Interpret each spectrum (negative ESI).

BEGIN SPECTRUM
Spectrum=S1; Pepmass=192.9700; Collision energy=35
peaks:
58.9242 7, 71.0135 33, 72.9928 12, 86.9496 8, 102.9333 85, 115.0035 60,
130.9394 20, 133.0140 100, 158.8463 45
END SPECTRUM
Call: No confident formula. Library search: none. Eluted at 58 s.

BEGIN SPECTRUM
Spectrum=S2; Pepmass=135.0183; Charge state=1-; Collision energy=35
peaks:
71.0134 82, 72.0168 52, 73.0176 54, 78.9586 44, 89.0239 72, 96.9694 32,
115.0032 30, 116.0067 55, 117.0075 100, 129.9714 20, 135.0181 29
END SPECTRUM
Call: Losses from the precursor: H2O to 117.0075. No confident formula. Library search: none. Eluted at 58 s.

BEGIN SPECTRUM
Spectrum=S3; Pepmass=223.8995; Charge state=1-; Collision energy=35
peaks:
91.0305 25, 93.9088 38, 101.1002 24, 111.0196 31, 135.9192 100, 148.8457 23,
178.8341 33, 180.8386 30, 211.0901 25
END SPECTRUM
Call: Likely inorganic or metal-containing ion. Confidence 0.65. Eluted at 61 s.

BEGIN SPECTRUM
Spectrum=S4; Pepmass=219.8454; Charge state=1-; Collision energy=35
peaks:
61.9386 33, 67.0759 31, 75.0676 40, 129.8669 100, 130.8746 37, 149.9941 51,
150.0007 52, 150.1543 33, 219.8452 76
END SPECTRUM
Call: Likely inorganic or metal-containing ion. This scan alone may not settle the call. Confidence 0.78. Eluted at 76 s.

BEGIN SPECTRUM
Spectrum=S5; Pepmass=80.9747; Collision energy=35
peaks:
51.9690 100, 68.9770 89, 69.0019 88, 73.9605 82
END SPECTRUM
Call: Likely inorganic or metal-containing ion. Confidence 0.65. Eluted at 82 s.

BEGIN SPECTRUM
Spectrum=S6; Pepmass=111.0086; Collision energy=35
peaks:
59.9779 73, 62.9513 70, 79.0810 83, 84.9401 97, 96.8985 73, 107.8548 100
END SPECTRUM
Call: Likely inorganic or metal-containing ion. Confidence 0.65. The spectrum may be mixed. Eluted at 92 s.

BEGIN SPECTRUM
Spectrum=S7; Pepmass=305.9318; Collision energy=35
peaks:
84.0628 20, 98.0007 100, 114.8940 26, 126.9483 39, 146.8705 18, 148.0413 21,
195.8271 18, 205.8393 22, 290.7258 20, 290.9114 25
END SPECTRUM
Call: Likely inorganic or metal-containing ion. Confidence 0.65. Eluted at 117 s.

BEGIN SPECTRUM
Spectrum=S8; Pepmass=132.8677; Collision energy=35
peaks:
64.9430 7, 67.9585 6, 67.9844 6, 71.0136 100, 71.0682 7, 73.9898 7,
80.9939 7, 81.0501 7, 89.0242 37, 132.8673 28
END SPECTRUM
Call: No confident formula. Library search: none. The spectrum may be mixed. Eluted at 176 s.

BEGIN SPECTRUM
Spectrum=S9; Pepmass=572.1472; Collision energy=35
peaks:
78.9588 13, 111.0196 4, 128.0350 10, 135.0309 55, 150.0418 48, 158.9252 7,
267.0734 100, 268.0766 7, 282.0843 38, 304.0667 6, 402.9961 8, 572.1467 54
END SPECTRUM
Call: No confident formula. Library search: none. Eluted at 238 s.

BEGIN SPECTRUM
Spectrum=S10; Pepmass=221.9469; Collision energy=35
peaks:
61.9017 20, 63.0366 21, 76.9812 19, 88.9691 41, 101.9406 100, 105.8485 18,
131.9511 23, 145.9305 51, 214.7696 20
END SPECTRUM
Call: Likely metal adduct ion. Confidence 0.60. Eluted at 502 s.

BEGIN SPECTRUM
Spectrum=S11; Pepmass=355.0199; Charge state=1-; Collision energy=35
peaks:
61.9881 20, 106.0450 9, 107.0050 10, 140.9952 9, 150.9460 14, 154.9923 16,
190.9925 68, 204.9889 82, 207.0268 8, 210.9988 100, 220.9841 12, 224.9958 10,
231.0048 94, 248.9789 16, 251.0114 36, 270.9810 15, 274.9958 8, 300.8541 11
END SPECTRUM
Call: No confident formula. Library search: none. Eluted at 521 s.

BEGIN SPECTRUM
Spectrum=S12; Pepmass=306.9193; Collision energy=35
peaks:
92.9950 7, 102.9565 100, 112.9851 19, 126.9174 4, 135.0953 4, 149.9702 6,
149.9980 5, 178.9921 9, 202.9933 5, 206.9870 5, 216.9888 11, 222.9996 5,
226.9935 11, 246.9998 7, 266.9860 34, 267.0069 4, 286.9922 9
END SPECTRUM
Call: Likely inorganic or metal-containing ion. This scan alone may not settle the call. Confidence 0.78. The spectrum may be mixed. Eluted at 545 s.

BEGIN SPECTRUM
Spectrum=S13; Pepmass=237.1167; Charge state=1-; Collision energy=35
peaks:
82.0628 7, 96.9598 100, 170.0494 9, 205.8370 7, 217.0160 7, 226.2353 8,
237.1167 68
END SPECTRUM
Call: Ion C10H21O4S-, likely [M-H]- of C10H22O4S; structure open. Likely class: Organic sulfuric acids and derivatives. Confidence 0.73. Eluted at 584 s.
Peak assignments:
m/z 237.1167 precursor
m/z 96.9598 HO4S-
Possible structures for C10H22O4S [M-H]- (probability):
decyl hydrogen sulfate, CCCCCCCCCCOS(=O)(=O)O: 0.29
something else: 0.71

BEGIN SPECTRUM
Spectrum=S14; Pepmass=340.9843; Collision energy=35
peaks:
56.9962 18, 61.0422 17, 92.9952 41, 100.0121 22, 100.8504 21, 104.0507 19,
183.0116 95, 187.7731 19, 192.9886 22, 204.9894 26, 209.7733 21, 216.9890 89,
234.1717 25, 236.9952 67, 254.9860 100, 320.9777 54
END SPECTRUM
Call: Losses from the precursor: HF to 320.9777. No confident formula. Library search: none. The spectrum may be mixed. Eluted at 584 s.

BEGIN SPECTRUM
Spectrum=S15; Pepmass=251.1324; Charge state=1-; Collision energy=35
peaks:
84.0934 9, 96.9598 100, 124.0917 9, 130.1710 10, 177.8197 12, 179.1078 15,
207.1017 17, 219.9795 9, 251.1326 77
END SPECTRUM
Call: Ranked ion formulas (unconfirmed): C11H23O4S- 0.85. If right, neutral C11H24O4S, [M-H]-. Assuming C11H23O4S-: fragments: 179.1078 C11H15O2-, 96.9598 HO4S-. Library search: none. Eluted at 602 s.

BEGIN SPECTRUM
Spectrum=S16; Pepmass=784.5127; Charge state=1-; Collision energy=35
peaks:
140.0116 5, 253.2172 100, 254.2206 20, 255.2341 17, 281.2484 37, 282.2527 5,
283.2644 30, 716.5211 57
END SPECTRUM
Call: Likely the lipid PE 34:1 (C39H76NO8P, [M-H+HCOONa]-). Another ion of the same compound would help confirm this. Confidence 0.90. Eluted at 627 s.
Peak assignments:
m/z 283.2644 C18H35O2-
m/z 281.2484 C18H33O2-
m/z 253.2172 C16H29O2-

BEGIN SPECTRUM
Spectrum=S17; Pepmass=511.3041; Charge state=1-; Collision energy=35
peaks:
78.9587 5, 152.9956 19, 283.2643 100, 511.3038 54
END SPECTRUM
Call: A weak lead: LPG 18:0, C24H49O9P, [M-H]-. Confidence 0.58. Eluted at 629 s.
Peak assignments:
m/z 511.3038 precursor
m/z 283.2643 C18H35O2-
m/z 152.9956 C3H6O5P-
m/z 78.9587 O3P-

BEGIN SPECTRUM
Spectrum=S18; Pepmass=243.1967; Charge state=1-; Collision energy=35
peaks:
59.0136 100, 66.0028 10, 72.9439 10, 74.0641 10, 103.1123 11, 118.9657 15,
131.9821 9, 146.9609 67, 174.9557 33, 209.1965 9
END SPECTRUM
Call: Ion C14H27O3-, likely [M-H]- of C14H28O3; structure open. Some main peaks are unassigned, so the spectrum may be mixed. Eluted at 631 s.

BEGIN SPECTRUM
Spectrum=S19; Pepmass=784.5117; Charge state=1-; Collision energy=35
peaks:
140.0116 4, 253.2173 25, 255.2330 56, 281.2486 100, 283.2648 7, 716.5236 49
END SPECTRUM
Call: A weak lead: PE 34:1, C39H76NO8P, [M-H+HCOONa]-. Another ion of the same compound would help confirm this. Confidence 0.53. Eluted at 648 s.
Peak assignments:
m/z 716.5236 C39H75NO8P-
m/z 281.2486 C18H33O2-
m/z 255.2330 C16H31O2-
m/z 253.2173 C16H29O2-

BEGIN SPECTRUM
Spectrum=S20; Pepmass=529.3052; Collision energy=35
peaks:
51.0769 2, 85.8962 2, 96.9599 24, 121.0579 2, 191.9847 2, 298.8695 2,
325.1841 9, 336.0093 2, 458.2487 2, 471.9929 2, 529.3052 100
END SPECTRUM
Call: Ion C24H49O10S-, likely [M-H]- of C24H50O10S; structure open. This scan alone may not settle the call. Confidence 0.90. Eluted at 664 s.
Peak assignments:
m/z 529.3052 precursor
m/z 96.9599 HO4S-
Possible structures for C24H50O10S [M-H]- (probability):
CCCCCCCCCCCCOCCOCCOCCOCCOCCOCCOS(=O)(=O)O: 0.43
something else: 0.57

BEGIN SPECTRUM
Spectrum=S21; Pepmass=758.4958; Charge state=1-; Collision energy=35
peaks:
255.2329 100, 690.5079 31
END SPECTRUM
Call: Likely the lipid PE 32:0 (C37H74NO8P, [M-H+HCOONa]-). Another ion of the same compound would help confirm this. Confidence 0.74. Eluted at 671 s.
Peak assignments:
m/z 690.5079 C37H73NO8P-
m/z 255.2329 C16H31O2-

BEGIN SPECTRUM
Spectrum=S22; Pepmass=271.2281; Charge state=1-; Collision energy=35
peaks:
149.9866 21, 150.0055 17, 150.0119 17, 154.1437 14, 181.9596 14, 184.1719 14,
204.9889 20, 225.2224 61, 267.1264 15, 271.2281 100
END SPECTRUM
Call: The ion is C16H31O3-. Eluted at 680 s.

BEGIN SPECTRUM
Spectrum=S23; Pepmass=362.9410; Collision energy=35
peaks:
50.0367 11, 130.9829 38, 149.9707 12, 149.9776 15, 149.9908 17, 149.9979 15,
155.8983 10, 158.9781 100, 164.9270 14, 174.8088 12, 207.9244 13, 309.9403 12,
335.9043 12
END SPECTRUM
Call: Likely inorganic or metal-containing ion. Confidence 0.65. Eluted at 742 s.

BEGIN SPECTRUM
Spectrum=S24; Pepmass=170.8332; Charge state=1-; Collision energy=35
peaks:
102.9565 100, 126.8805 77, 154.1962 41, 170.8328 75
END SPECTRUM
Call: Likely inorganic or metal-containing ion. This scan alone may not settle the call. Confidence 0.78. The spectrum may be mixed. Eluted at 767 s.

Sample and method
Sample origin: Vibrio cholerae
Acquired on: Thermo Fusion Orbitrap
Sample: method: rp neg; strain: N16961 background; material: bacterial cells; factor: mutanat; sample source: Bacterial origin
Project: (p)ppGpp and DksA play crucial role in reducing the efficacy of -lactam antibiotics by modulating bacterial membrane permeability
